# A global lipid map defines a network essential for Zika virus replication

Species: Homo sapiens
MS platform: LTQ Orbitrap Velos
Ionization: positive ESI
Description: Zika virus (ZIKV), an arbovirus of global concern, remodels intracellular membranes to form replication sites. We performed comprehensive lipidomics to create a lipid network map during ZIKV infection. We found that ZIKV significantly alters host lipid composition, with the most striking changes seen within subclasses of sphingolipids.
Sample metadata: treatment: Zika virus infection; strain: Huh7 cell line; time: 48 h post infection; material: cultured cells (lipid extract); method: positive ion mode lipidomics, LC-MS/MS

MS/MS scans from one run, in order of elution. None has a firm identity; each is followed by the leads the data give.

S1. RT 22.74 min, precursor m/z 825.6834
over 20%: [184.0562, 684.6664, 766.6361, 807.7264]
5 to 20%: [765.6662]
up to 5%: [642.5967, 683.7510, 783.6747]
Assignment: Tentative composition C48H94N2O6P+. A better scan would help confirm this. Much of the strong signal is not assigned to this ion.

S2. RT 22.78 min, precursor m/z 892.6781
over 20%: [184.0963 [C9H14NO3+]]
5 to 20%: [810.6612]
up to 5%: [832.7323, 824.6935, 628.5806]
Assignment: Likely the lipid PC 44:5 (C52H94NO8P, [M+H]+). A better scan would help confirm this.

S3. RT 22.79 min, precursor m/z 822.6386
over 20%: [763.5609 [C45H80O7P+ (loss of C3H9N)], 184.0015 [C3H7NO6P+]]
5 to 20%: [762.6399, 681.5316]
up to 5%: [639.5897, 526.2910]
Assignment: A weak lead: PC O-40:5, C48H88NO7P, [M+H]+. A better scan would help confirm this.

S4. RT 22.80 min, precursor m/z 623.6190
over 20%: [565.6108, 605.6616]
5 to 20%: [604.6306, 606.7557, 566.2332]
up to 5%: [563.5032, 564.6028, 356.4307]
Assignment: Reads as inorganic or metal-containing ion. A better scan would help confirm this.

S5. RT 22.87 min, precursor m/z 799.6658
over 20%: [658.5540 [C38H77NO5P+], 183.9997 [C3H7NO6P+]]
5 to 20%: [657.5790, 781.6334]
up to 5%: [739.5061]
Assignment: A weak lead: SM 41:2;O2, C46H91N2O6P, [M+H]+. A better scan would help confirm this.

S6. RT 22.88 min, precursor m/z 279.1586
over 20%: [149.0235 [C8H5O3+]]
5 to 20%: [262.1807]
Assignment: Tentatively Dibutyl phthalate, CCCCOC(=O)c1ccccc1C(=O)OCCCC or a related isomer (C16H22O4, [M+H]+). Likely class: Benzene and substituted derivatives.
Ranked candidates for C16H22O4 [M+H]+: Dibutyl phthalate, CCCCOC(=O)c1ccccc1C(=O)OCCCC: 0.34; Octyl hydrogen phthalate, CCCCCCCCOC(=O)c1ccccc1C(=O)O: 0.05; Diisobutyl phthalate, CC(C)COC(=O)c1ccccc1C(=O)OCC(C)C: 0.05; Butyl isobutyl phthalate, CCCCOC(=O)c1ccccc1C(=O)OCC(C)C: 0.04; not listed: 0.52

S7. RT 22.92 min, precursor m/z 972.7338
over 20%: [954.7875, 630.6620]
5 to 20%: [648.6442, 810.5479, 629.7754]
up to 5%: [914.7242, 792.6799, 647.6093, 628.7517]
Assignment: Tentative composition C54H102NO13+. A better scan would help confirm this. Much of the strong signal is not assigned to this ion.

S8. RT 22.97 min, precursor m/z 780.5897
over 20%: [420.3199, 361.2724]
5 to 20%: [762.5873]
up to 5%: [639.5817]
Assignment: Tentative composition C45H83NO7P+.

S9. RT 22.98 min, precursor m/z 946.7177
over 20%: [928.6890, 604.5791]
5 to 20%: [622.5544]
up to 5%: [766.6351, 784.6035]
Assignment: Ion formula C52H100NO13+; adduct and structure open. A better scan would help confirm this.

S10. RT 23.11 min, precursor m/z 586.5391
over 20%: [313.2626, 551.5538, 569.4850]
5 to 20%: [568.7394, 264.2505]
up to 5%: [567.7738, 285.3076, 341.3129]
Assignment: Ion formula C35H72NO5+; adduct and structure open. A better scan would help confirm this. Much of the strong signal is not assigned to this ion.

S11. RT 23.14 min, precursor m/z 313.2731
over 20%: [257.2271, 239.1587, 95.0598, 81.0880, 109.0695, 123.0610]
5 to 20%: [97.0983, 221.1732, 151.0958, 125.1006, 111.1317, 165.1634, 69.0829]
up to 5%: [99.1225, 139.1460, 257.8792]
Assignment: Tentative composition C19H37O3+. Much of the strong signal is not assigned to this ion.

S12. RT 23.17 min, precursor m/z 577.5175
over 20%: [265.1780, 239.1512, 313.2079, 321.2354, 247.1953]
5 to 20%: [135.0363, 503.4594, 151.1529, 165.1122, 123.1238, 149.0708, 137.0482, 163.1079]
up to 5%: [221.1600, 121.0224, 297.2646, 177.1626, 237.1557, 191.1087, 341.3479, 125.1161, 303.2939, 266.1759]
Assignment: Ion formula C37H69O4+; adduct and structure open. A better scan would help confirm this.

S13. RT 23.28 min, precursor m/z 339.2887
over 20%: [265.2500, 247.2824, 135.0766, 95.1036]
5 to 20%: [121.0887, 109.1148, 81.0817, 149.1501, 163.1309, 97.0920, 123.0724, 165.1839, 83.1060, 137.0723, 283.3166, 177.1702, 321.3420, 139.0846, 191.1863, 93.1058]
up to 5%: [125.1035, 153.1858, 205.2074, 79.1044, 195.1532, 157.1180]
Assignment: Ion formula C21H39O3+; adduct and structure open. A better scan would help confirm this. Much of the strong signal is not assigned to this ion.

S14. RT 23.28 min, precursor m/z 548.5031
over 20%: [107.0489 [C7H7O+], 149.0596 [C9H9O2+]]
5 to 20%: [163.1116 [C11H15O+], 167.0707 [C9H11O3+]]
up to 5%: [219.1746, 205.1229, 317.9491, 121.0638, 166.0999, 520.6301, 318.2490, 370.0073, 414.9729, 475.7445, 194.9635, 172.7923]
Assignment: Likely Irganox 1076, CCCCCCCCCCCCCCCCCCOC(=O)CCc1cc(C(C)(C)C)c(O)c(C(C)(C)C)c1 or a close isomer (C35H62O3, [M+NH4]+). Likely class: Fatty Acyls.
Ranked candidates for C35H62O3 [M+NH4]+: Irganox 1076, CCCCCCCCCCCCCCCCCCOC(=O)CCc1cc(C(C)(C)C)c(O)c(C(C)(C)C)c1: 0.81; not listed: 0.19

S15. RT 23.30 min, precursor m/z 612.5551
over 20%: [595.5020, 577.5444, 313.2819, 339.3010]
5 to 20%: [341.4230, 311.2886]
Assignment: Ion formula C37H74NO5+; adduct and structure open.
